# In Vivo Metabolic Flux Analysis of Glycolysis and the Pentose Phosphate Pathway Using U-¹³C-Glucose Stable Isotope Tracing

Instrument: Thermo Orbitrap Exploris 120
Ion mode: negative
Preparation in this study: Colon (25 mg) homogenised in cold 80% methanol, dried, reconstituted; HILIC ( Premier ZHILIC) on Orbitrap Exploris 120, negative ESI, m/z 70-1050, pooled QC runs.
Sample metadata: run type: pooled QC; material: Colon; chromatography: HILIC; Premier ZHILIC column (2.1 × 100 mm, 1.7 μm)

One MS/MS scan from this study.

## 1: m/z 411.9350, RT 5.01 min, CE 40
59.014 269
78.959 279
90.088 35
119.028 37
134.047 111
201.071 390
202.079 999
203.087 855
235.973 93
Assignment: Small ions: 134.047 C5H4N5-, 59.014 C2H3O2-. No confident formula. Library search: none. The spectrum may be mixed.
